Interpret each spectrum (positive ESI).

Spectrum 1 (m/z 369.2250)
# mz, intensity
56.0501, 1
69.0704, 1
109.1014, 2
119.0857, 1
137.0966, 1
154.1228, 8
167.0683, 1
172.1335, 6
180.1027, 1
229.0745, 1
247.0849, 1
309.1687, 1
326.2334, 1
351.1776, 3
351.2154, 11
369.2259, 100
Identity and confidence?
Ion formula C18H34NaO6+; adduct and structure open. This scan alone may not settle the call. tR 2.4 min.

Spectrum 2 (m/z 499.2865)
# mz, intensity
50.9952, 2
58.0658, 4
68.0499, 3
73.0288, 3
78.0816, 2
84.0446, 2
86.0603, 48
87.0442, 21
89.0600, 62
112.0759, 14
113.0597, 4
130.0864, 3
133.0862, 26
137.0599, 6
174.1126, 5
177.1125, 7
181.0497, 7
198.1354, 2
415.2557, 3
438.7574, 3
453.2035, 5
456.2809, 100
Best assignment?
Mass differences fit HNCO to 456.2809. Low-mass fragments fit 133.0862 C6H13O3+, 112.0759 C6H10NO+, 89.0600 C4H9O2+, 87.0442 C4H7O2+, 86.0603 C4H8NO+. Commonly read as 133.0862 (polyethylene glycol unit), 89.0600 (polyethylene glycol unit), though other structures fit. Candidate ion formulas, none certain: C21H43N2O11+ 0.36. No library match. tR 2.4 min.

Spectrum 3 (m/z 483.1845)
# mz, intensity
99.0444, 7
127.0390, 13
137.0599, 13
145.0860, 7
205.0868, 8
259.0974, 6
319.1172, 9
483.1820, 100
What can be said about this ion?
[M+Na]+ of C21H32O11; a weak lead is CC(CCc1ccc(O)cc1)OC1OC(COC2OCC(O)(CO)C2O)C(O)C(O)C1O or something close to it. Class: Fatty Acyls. Another ion of the same compound would help confirm this. Confidence 0.54. tR 2.4 min.
Peaks: 483.1820 C21H32NaO11+ (precursor) | 259.0974 C15H15O4+ | 205.0868 C12H13O3+ | 145.0860 C7H13O3+ | 137.0599 C8H9O2+ | 127.0390 C6H7O3+ | 99.0444 C5H7O2+

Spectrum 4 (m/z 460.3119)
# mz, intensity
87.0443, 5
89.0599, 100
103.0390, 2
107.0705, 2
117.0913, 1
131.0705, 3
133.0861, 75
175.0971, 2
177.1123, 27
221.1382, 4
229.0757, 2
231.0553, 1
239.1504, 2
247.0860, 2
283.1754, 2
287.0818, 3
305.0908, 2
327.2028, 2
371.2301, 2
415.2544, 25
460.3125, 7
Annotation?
Tentatively PEG-10EO, CCOCCOCCOCCOCCOCCOCCOCCOCCOCCO (C20H42O10, [M+NH4]+). Class: Organooxygen compounds. Confidence 0.55. tR 2.5 min.
Peaks: 460.3125 C20H46NO10+ (precursor) | 415.2544 C18H39O10+ (loss of C2H7N) | 221.1382 C10H21O5+ | 177.1123 C8H17O4+ | 133.0861 C6H13O3+ | 89.0599 C4H9O2+ | 87.0443 C4H7O2+
Chance of each structure for C20H42O10 [M+NH4]+: PEG-10EO, CCOCCOCCOCCOCCOCCOCCOCCOCCOCCO (0.55) | other (0.45)

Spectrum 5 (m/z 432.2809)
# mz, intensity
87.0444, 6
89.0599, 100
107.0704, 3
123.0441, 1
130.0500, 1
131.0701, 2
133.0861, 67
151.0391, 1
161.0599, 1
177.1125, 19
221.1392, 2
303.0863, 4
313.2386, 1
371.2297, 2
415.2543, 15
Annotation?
Likely Nonaethylene glycol, OCCOCCOCCOCCOCCOCCOCCOCCOCCO (C18H38O10, [M+NH4]+). Class: Organooxygen compounds. Confidence 0.88. tR 2.5 min.
Peaks: 415.2543 C18H39O10+ (loss of NH3) | 177.1125 C8H17O4+ | 133.0861 C6H13O3+ | 89.0599 C4H9O2+ | 87.0444 C4H7O2+
Chance of each structure for C18H38O10 [M+NH4]+: Nonaethylene glycol, OCCOCCOCCOCCOCCOCCOCCOCCOCCO (0.88) | other (0.12)

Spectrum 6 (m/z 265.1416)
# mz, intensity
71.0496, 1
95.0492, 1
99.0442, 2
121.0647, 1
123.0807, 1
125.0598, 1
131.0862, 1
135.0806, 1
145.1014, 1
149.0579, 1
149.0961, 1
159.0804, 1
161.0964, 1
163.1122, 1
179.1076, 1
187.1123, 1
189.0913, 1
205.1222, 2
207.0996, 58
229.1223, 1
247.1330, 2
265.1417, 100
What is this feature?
Ion C13H22NaO4+, likely [M+Na]+ of C13H22O4; structure open. Confidence 0.85. tR 2.5 min.
Peaks: 265.1417 C13H22NaO4+ (precursor) | 207.0996 C10H16NaO3+ (loss of C3H6O)

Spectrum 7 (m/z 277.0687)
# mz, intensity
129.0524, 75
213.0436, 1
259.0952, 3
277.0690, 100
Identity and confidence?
Tentatively 2-[2-(2-hydroxyethoxy)ethoxycarbonyl]benzoic acid, O=C(O)c1ccccc1C(=O)OCCOCCO (C12H14O6, [M+Na]+). Class: Benzene and substituted derivatives. Confidence 0.62. tR 2.5 min.
Peaks: 277.0690 C12H14NaO6+ (precursor) | 129.0524 C4H10NaO3+
Chance of each structure for C12H14O6 [M+Na]+: 2-[2-(2-hydroxyethoxy)ethoxycarbonyl]benzoic acid, O=C(O)c1ccccc1C(=O)OCCOCCO (0.62) | other (0.38)

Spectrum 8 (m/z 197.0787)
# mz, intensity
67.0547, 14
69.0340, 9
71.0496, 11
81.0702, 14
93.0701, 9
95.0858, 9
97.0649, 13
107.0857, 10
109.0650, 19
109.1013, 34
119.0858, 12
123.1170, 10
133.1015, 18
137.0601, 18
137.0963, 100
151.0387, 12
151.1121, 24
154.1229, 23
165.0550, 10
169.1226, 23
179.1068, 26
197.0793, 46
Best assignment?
Ion formula probably C8H14NaO4+. Much of the strong signal is not assigned to this ion. tR 2.5 min.

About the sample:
Species: Homo sapiens
Acquired on: Q Exactive
Study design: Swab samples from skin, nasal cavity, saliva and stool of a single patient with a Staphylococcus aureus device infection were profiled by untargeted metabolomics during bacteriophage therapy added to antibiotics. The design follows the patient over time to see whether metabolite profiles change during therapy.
Extract: ethanol-water (1:1)
Clinical group: Staphylococcus aureus device infection
Material: skin swab
Method: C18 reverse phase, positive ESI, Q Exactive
Treatment: bacteriophage therapy with antibiotics
Time: day 33
Project: Bacteriophage
